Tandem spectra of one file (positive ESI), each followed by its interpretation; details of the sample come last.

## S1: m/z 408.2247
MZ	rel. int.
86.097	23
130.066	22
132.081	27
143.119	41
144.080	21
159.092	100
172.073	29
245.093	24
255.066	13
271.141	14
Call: Formula candidates: C19H30N5O5+ 0.09. Small ions: 159.092 C10H11N2+, 143.119 C7H15N2O+, 132.081 C9H10N+, 130.066 C9H8N+, 86.097 C5H12N+. Elutes at 3.9 min.

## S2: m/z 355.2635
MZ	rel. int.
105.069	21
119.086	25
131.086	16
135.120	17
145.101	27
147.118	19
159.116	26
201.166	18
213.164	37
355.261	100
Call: Small ions: 147.118 C11H15+, 131.086 C10H11+, 119.086 C9H11+, 105.069 C8H9+. Elutes at 4.5 min.

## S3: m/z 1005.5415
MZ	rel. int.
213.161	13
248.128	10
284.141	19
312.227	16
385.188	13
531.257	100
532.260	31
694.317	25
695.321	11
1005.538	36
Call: Ion formula probably C50H73N10O12+. Elutes at 3.8 min.

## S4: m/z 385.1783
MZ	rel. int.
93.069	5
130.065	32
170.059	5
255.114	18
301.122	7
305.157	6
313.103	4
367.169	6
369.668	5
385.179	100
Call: Precursor loses H2O to 367.169. Small ions: 130.065 C9H8N+. Elutes at 4.1 min.

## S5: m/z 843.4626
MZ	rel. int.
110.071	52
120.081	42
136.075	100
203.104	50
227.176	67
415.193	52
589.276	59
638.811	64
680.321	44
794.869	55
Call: Small ions: 120.081 C8H10N+, 110.071 C5H8N3+. Elutes at 3.9 min.

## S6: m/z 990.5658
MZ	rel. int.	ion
227.176	25	C12H23N2O2+
284.141	30	C16H18N3O2+
326.245	38	C17H32N3O3+
403.198	100
404.202	27
425.311	24
489.310	22
566.263	37
588.377	34
990.565	42	C51H76N9O11+ (precursor)
Call: Ion formula probably C51H76N9O11+. Estimated probability 0.67. Elutes at 4.2 min.

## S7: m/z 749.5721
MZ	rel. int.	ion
135.117	7	C10H15+
175.153	8
261.187	8	C17H25O2+
263.204	6
339.268	7	C24H35O+
357.280	100	C24H37O2+
358.284	32
359.287	12
481.089	15
563.767	8
Call: Ion formula probably C48H77O6+. Estimated probability 0.80. Elutes at 5.6 min.

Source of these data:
Organism or sample type: Acinonyx jubatus
Mass spectrometer: maXis
Treatment: beef-only diet
Extract: 50% methanol
Material: feces
Method: C18 UHPLC, maXis Q-TOF, positive mode
Project: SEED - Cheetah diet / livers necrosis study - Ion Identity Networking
Tags: cheetah, liver, diet, food, fecal
